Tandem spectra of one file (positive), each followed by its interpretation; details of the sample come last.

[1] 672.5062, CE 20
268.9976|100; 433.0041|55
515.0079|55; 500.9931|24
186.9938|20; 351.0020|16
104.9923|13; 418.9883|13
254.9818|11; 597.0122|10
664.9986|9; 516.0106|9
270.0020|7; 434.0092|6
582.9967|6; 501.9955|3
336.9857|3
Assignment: Likely multiply charged ion. Another ion of the same compound would help confirm this. Estimated probability 0.90. The spectrum may be mixed. tR 17.7 min.

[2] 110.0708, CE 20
83.0608|100 C4H7N2+ (loss of HCN); 82.0535|86
Assignment: Likely formula C5H7N3 ([M+H]+, ion C5H8N3+). A better scan would help confirm this. Estimated probability 0.81. tR 14.3 min.

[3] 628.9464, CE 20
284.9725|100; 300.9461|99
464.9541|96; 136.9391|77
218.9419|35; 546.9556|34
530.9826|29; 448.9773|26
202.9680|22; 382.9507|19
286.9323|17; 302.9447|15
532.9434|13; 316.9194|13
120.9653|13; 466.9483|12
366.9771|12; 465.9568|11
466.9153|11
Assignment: Likely inorganic or metal-containing ion. Estimated probability 0.80. tR 18.2 min.

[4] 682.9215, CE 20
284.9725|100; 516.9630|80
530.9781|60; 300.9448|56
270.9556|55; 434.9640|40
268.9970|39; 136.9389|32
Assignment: Likely inorganic or metal-containing ion. Estimated probability 0.80. tR 18.2 min.

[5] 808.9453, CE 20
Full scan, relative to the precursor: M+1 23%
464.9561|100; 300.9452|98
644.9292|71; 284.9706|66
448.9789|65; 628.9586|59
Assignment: Probably not a sample metabolite as such: salt cluster ion, C16H27O20PNa7K2+. Estimated probability 0.73. tR 18.2 min.

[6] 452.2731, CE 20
337.2724|100; 417.2387|73 C21H38O6P+ (loss of H2O + NH3)
419.2570|56; 155.0087|53 C3H8O5P+
339.2898|42; 263.2361|33 C18H31O+
338.2787|28
Assignment: Ion formula probably C21H43NO7P+. Estimated probability 0.65. tR 27.5 min.

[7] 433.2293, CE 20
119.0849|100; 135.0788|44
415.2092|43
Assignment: Tentatively the lipid LPA 16:0 (C19H39O7P, [M+Na]+). Another ion of the same compound would help confirm this. Estimated probability 0.66. tR 31.4 min.

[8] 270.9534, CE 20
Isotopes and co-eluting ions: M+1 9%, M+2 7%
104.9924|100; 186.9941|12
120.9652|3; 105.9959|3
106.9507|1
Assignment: Probably not a sample metabolite as such: salt cluster ion, C5H7O6Na3K+. Estimated probability 0.97. tR 18.2 min.

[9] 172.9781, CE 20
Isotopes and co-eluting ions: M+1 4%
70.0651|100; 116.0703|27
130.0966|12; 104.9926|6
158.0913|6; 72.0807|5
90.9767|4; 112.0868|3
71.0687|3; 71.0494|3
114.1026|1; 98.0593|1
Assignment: Probably not a sample metabolite as such: salt cluster ion, C3H4O4Na3+. A better scan would help confirm this. Estimated probability 0.95. tR 17.2 min.

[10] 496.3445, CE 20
496.3411|100 C24H51NO7P+ (precursor); 184.0714|54 C5H15NO4P+
104.1071|44 C5H14NO+
Assignment: Ion formula probably C24H51NO7P+. Estimated probability 0.77. tR 28.3 min.

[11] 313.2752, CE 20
91.0536|100 C7H7+; 311.2005|43
Assignment: Ion formula probably C19H37O3+. Possibly formed in the source. Estimated probability 0.74. tR 27.7 min.

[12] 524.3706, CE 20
524.3741|100 C26H55NO7P+ (precursor); 184.0708|77
104.1071|74 C5H14NO+
Assignment: Composition C26H55NO7P+; not identified further. Class: Glycerophospholipids. Estimated probability 1.00. tR 29.2 min.

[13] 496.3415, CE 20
496.3378|100 C24H51NO7P+ (precursor); 184.0725|59 C5H15NO4P+
104.1067|45 C5H14NO+
Assignment: Ion formula probably C24H51NO7P+. Estimated probability 0.77. tR 31.0 min.

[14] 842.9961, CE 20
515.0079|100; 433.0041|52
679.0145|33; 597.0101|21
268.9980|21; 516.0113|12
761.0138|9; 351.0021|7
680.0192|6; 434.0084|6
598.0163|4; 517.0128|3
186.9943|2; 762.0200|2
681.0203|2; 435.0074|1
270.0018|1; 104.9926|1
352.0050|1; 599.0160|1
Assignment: Probably not a sample metabolite as such: salt cluster ion, C20H30O20Na11+. Estimated probability 0.88. tR 17.7 min.

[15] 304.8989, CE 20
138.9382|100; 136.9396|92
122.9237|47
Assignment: Likely inorganic or metal-containing ion. Estimated probability 0.80. tR 18.4 min.

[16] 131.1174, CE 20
70.0651|100 C4H8N+ (loss of C2H7NO); 116.0707|17
71.0688|4; 84.0802|3
Assignment: Likely formula C6H14N2O ([M+H]+, ion C6H15N2O+). Estimated probability 0.75. tR 16.8 min.

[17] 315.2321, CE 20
91.0540|100 C7H7+; 297.2777|48
149.0222|39
Assignment: Ion formula probably C21H31O2+. Estimated probability 0.81. tR 30.6 min.

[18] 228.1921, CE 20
95.0850|100 C7H11+; 109.1007|71 C8H13+
Assignment: Composition C13H26NO2+; not identified further. Estimated probability 1.00. tR 29.8 min.

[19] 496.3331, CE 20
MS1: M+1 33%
184.0719|100 C5H15NO4P+; 104.1068|72 C5H14NO+
Assignment: Composition C24H51NO7P+; not identified further. Class: Glycerophospholipids. Estimated probability 1.00. tR 29.2 min.

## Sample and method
Organism: Homo sapiens
MS platform: Bruker Impact II QqTOF
Preparation in this study: Serum extracted with methanol and methyl tert-butyl ether, polar phase reconstituted in acetonitrile/water; HILIC (SeQuant ZIC-pHILIC) LC-MS/MS on Bruker Impact II QqTOF, data-dependent acquisition, positive mode.
Method: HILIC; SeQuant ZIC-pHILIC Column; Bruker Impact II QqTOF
Material: serum
Clinical group: compensated NAFLD-related cirrhosis
This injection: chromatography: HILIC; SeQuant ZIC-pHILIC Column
Project: Cirrhosis-related metabolomics study
